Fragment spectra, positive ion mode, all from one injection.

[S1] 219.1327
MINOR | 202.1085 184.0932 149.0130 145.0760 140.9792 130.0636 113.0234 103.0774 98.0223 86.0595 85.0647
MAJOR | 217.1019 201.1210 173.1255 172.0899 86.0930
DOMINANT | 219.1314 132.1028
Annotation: Ion formula C9H19N2O4+; adduct and structure open. Eluted at 52 s.

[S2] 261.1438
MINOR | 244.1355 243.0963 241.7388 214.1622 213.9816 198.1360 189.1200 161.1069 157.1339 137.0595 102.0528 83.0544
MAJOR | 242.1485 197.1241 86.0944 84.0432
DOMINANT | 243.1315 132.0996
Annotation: C11H21N2O5+; most likely C11H20N2O5 as [M+H]+. No structure assigned. A better scan would help confirm this. Eluted at 52 s.
Structure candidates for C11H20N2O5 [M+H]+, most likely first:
  gamma-Glutamylleucine, CC(C)CC(NC(=O)CCC(N)C(=O)O)C(=O)O (0.30)
  glutamylisoleucine, CCC(C)C(NC(=O)C(N)CCC(=O)O)C(=O)O (0.06)
  not listed (0.64)
Peak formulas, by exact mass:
  84.0432 C4H6NO+ (loss of C7H15NO4)
  102.0528 C4H8NO2+ (loss of C7H13NO3)
  132.0996 C6H14NO2+ (loss of C5H7NO3)
  137.0595 C8H9O2+ (loss of C3H12N2O3)
  161.1069 C10H13N2+ (loss of CH8O5)
  243.1315 C11H19N2O4+ (loss of H2O)

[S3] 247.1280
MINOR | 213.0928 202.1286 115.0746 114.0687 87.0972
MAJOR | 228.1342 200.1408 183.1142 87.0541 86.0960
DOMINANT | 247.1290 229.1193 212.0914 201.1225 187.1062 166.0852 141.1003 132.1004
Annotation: Tentatively aspartylleucine, CC(C)CC(NC(=O)C(N)CC(=O)O)C(=O)O or a related isomer (C10H18N2O5, [M+H]+). Likely class: Carboxylic acids and derivatives. Eluted at 53 s.
Structure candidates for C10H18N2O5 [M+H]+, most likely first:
  aspartylleucine, CC(C)CC(NC(=O)C(N)CC(=O)O)C(=O)O (0.60)
  Asp-Ile, CCC(C)C(NC(=O)C(N)CC(=O)O)C(=O)O (0.11)
  not listed (0.29)
Peak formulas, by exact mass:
  86.0960 C5H12N+ (loss of C5H7NO5)
  87.0541 C3H7N2O+ (loss of C7H12O4)
  115.0746 C6H11O2+ (loss of C4H8N2O3)
  132.1004 C6H14NO2+ (loss of C4H5NO3)
  141.1003 C7H13N2O+ (loss of C3H6O4)
  166.0852 C9H12NO2+ (loss of CH7NO3)
  187.1062 C8H15N2O3+ (loss of C2H4O2)
  201.1225 C9H17N2O3+ (loss of CH2O2)
  212.0914 C10H14NO4+ (loss of H2O + NH3)
  247.1290 precursor

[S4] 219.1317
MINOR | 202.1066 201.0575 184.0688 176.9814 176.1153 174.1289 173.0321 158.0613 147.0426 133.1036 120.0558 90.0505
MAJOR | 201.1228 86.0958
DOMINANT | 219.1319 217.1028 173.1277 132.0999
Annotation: Tentatively Serylleucine, CC(C)CC(NC(=O)C(N)CO)C(=O)O or a related isomer (C9H18N2O4, [M+H]+). Likely class: Carboxylic acids and derivatives. A better scan would help confirm this. Eluted at 53 s.
Structure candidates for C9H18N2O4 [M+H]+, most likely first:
  Serylleucine, CC(C)CC(NC(=O)C(N)CO)C(=O)O (0.20)
  CC(C)CC(NC(=O)C(O)CN)C(=O)O (0.04)
  not listed (0.76)
Peak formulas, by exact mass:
  86.0958 C5H12N+ (loss of C4H7NO4)
  132.0999 C6H14NO2+ (loss of C3H5NO2)
  173.1277 C8H17N2O2+ (loss of CH2O2)
  201.1228 C9H17N2O3+ (loss of H2O)
  202.1066 C9H16NO4+ (loss of NH3)
  219.1319 precursor

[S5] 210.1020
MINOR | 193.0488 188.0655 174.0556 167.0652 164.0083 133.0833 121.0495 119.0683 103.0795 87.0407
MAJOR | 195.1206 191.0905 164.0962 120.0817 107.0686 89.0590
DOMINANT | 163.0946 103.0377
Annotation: No formula scored well. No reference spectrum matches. Eluted at 53 s.

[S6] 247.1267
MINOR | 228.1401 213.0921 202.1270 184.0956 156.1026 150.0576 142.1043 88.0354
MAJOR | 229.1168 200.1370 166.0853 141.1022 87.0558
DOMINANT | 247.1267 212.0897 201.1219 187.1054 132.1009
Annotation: Tentatively aspartylleucine, CC(C)CC(NC(=O)C(N)CC(=O)O)C(=O)O or a related isomer (C10H18N2O5, [M+H]+). Likely class: Carboxylic acids and derivatives. Eluted at 54 s.
Structure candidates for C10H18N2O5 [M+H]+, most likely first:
  aspartylleucine, CC(C)CC(NC(=O)C(N)CC(=O)O)C(=O)O (0.59)
  Asp-Ile, CCC(C)C(NC(=O)C(N)CC(=O)O)C(=O)O (0.11)
  not listed (0.30)
Peak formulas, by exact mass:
  87.0558 C3H7N2O+ (loss of C7H12O4)
  132.1009 C6H14NO2+ (loss of C4H5NO3)
  141.1022 C7H13N2O+ (loss of C3H6O4)
  166.0853 C9H12NO2+ (loss of CH7NO3)
  184.0956 C9H14NO3+ (loss of CH5NO2)
  187.1054 C8H15N2O3+ (loss of C2H4O2)
  201.1219 C9H17N2O3+ (loss of CH2O2)
  212.0897 C10H14NO4+ (loss of H2O + NH3)
  229.1168 C10H17N2O4+ (loss of H2O)
  247.1267 precursor

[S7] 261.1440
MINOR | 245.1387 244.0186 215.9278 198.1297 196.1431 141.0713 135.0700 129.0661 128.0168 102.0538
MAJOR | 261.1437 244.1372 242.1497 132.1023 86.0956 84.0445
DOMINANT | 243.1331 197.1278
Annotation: C11H21N2O5+; most likely C11H20N2O5 as [M+H]+. No structure assigned. A better scan would help confirm this. Eluted at 56 s.
Structure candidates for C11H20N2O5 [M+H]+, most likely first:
  gamma-Glutamylleucine, CC(C)CC(NC(=O)CCC(N)C(=O)O)C(=O)O (0.20)
  not listed (0.80)
Peak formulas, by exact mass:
  84.0445 C4H6NO+ (loss of C7H15NO4)
  86.0956 C5H12N+ (loss of C6H9NO5)
  102.0538 C4H8NO2+ (loss of C7H13NO3)
  197.1278 C10H17N2O2+ (loss of CH2O2 + H2O)
  243.1331 C11H19N2O4+ (loss of H2O)
  261.1437 precursor

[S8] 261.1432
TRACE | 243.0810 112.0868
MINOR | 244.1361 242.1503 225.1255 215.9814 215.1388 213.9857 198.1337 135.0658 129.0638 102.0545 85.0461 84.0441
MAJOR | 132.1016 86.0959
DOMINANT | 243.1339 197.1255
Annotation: C11H21N2O5+; most likely C11H20N2O5 as [M+H]+. No structure assigned. Likely class: Carboxylic acids and derivatives. Eluted at 58 s.
Structure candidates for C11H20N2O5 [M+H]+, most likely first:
  Glu-Leu, CC(C)CC(NC(=O)C(N)CCC(=O)O)C(=O)O (0.17)
  glutamylisoleucine, CCC(C)C(NC(=O)C(N)CCC(=O)O)C(=O)O (0.14)
  gamma-Glutamylleucine, CC(C)CC(NC(=O)CCC(N)C(=O)O)C(=O)O (0.05)
  not listed (0.64)
Peak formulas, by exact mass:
  84.0441 C4H6NO+ (loss of C7H15NO4)
  86.0959 C5H12N+ (loss of C6H9NO5)
  102.0545 C4H8NO2+ (loss of C7H13NO3)
  129.0638 C5H9N2O2+ (loss of C6H12O3)
  132.1016 C6H14NO2+ (loss of C5H7NO3)
  197.1255 C10H17N2O2+ (loss of CH2O2 + H2O)
  215.1388 C10H19N2O3+ (loss of CH2O2)

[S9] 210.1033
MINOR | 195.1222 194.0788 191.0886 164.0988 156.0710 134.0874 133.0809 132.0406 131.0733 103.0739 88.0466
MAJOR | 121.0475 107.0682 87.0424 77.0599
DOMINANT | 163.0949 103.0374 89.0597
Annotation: No formula scored well. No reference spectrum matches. Eluted at 60 s.

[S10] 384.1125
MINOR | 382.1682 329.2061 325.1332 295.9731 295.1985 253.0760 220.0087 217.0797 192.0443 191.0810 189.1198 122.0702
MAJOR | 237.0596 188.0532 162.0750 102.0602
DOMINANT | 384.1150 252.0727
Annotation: Tentatively S-N6-succinyladenosine, O=C(O)CC(Nc1ncnc2c1ncn2C1OC(CO)C(O)C1O)C(=O)O (C14H17N5O8, [M+H]+). Likely class: Purine nucleosides. Eluted at 73 s.
Structure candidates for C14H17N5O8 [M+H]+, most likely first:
  S-N6-succinyladenosine, O=C(O)CC(Nc1ncnc2c1ncn2C1OC(CO)C(O)C1O)C(=O)O (0.51)
  not listed (0.49)
Peak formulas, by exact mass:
  122.0702 C6H8N3+
  188.0532 C7H10NO5+ (loss of C7H8N4O3)
  191.0810 C10H11N2O2+ (loss of C4H7N3O6)
  217.0797 C8H13N2O5+ (loss of C6H5N3O3)
  384.1150 precursor

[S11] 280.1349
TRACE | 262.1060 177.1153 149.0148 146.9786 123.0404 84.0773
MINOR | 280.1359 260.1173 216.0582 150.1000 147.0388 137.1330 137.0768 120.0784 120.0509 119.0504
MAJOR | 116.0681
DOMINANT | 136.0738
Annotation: Best ion formula, uncertain: C18H18NO2+. A better scan would help confirm this. Eluted at 75 s.
Peak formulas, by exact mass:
  136.0738 C8H10NO+ (loss of C10H8O)

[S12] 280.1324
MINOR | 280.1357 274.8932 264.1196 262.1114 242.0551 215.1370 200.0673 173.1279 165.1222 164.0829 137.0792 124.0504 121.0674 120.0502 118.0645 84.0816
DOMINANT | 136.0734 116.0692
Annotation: C18H18NO2+; most likely C18H17NO2 as [M+H]+. No structure assigned. A better scan would help confirm this. Eluted at 76 s.
Peak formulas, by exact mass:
  116.0692 C5H10NO2+ (loss of C13H8)
  118.0645 C8H8N+ (loss of C10H10O2)
  136.0734 C8H10NO+ (loss of C10H8O)

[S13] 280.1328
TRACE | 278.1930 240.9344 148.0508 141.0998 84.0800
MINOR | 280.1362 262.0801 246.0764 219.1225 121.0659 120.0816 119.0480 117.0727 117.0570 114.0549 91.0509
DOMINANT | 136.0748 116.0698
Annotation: C18H18NO2+; most likely C18H17NO2 as [M+H]+. No structure assigned. A better scan would help confirm this. Eluted at 77 s.
Peak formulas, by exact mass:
  114.0549 C5H8NO2+ (loss of C13H10)
  116.0698 C5H10NO2+ (loss of C13H8)
  119.0480 C8H7O+ (loss of C10H11NO)
  136.0748 C8H10NO+ (loss of C10H8O)

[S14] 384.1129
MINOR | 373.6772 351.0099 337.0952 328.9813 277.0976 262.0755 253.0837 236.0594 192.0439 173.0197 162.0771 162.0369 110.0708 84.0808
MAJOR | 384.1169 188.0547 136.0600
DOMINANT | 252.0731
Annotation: Likely S-N6-succinyladenosine, O=C(O)CC(Nc1ncnc2c1ncn2C1OC(CO)C(O)C1O)C(=O)O (C14H17N5O8, [M+H]+). Likely class: Purine nucleosides. Eluted at 78 s.
Structure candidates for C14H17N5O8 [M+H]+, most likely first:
  S-N6-succinyladenosine, O=C(O)CC(Nc1ncnc2c1ncn2C1OC(CO)C(O)C1O)C(=O)O (0.79)
  not listed (0.21)
Peak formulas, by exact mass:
  84.0808 C5H10N+
  110.0708 C5H8N3+
  236.0594 C5H10N5O6+ (loss of C9H8O2)
  262.0755 C7H12N5O6+ (loss of C7H6O2)

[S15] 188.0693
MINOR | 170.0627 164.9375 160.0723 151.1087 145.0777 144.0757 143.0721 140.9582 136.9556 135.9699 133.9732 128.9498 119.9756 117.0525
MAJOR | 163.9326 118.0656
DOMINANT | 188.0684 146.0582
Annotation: Ion formula C11H10NO2+; adduct and structure open. Eluted at 80 s.

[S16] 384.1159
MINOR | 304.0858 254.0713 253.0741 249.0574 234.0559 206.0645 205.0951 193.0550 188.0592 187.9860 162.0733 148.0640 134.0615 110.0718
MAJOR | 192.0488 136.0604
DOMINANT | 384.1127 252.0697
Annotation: Likely S-N6-succinyladenosine, O=C(O)CC(Nc1ncnc2c1ncn2C1OC(CO)C(O)C1O)C(=O)O (C14H17N5O8, [M+H]+). Eluted at 80 s.
Structure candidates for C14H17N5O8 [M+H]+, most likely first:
  S-N6-succinyladenosine, O=C(O)CC(Nc1ncnc2c1ncn2C1OC(CO)C(O)C1O)C(=O)O (0.79)
  not listed (0.21)
Peak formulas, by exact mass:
  205.0951 C11H13N2O2+ (loss of C3H5N3O6)
  249.0574 C9H13O8+ (loss of C5H5N5)
  304.0858 C9H14N5O7+ (loss of C5H4O)
  384.1127 precursor

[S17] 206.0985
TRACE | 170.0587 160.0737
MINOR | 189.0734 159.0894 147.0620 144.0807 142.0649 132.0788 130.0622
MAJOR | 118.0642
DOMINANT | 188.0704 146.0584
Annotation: By mass alone: 144.0807 C10H10N+, 118.0642 C8H8N+. No formula scored well. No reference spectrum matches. Eluted at 80 s.

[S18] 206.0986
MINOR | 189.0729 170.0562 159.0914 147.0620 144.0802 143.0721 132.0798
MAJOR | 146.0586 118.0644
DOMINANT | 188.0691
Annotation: By mass alone: 144.0802 C10H10N+, 132.0798 C9H10N+, 118.0644 C8H8N+. No formula scored well. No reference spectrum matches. Eluted at 81 s.

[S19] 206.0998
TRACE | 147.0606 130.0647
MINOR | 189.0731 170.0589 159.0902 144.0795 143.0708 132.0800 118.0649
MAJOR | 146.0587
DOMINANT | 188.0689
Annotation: By mass alone: 144.0795 C10H10N+, 132.0800 C9H10N+, 118.0649 C8H8N+. No formula scored well. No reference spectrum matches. Eluted at 82 s.

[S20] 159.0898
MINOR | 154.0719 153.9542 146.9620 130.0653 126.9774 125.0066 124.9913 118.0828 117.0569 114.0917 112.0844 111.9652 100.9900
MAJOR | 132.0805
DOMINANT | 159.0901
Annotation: Ion formula C10H11N2+; adduct and structure open. A better scan would help confirm this. Eluted at 84 s.

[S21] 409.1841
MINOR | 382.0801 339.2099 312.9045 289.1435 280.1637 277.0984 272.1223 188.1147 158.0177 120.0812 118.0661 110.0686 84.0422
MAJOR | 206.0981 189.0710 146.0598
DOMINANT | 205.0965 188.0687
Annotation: Best ion formula, uncertain: C22H25N4O4+. Eluted at 84 s.
Peak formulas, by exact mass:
  146.0598 C9H8NO+
  158.0177 C4H4N3O4+
  188.0687 C11H10NO2+
  205.0965 C11H13N2O2+
  289.1435 C18H17N4+ (loss of C4H8O4)

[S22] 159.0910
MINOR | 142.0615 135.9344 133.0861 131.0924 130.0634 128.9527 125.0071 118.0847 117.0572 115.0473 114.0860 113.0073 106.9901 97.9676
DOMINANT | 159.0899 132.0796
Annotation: C10H11N2+; most likely C10H10N2 as [M+H]+. No structure assigned. Eluted at 84 s.

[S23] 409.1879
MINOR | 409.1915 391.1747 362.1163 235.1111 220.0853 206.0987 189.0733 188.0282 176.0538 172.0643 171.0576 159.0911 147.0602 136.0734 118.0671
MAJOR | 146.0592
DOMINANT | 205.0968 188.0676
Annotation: Best ion formula, uncertain: C22H25N4O4+. Eluted at 85 s.
Peak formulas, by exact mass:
  146.0592 C9H8NO+
  159.0911 C10H11N2+
  205.0968 C11H13N2O2+
  220.0853 C14H10N3+ (loss of C8H15NO4)
  235.1111 C17H15O+ (loss of C5H10N4O3)
  391.1747 C22H23N4O3+ (loss of H2O)

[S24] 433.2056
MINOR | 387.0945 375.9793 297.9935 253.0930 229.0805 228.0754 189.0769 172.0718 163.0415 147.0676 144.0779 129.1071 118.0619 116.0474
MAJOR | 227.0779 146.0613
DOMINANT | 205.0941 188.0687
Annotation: C21H29N4O6+; most likely C21H28N4O6 as [M+H]+. No structure assigned. A better scan would help confirm this. Eluted at 86 s.
Peak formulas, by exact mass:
  116.0474 C8H6N+
  188.0687 C11H10NO2+
  205.0941 C11H13N2O2+
  227.0779 C13H11N2O2+
  228.0754 C12H10N3O2+
  229.0805 C9H13N2O5+

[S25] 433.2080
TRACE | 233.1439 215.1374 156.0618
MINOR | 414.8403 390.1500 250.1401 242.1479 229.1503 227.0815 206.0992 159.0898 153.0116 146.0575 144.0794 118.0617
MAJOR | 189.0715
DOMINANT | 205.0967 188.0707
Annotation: C21H29N4O6+; most likely C21H28N4O6 as [M+H]+. No structure assigned. Eluted at 87 s.

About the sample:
Organism or sample type: Homo sapiens
MS platform: maXis impact HD
Study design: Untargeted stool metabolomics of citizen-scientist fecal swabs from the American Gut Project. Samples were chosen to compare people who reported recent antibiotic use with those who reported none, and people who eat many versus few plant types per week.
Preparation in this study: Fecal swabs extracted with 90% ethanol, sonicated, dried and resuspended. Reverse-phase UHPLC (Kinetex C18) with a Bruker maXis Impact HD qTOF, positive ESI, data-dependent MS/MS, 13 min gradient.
Extract: 90% ethanol-water
Method: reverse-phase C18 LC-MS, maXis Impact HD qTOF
Material: stool (fecal swab)
Project: American Gut Phase 1 - Metabolomics
Accession: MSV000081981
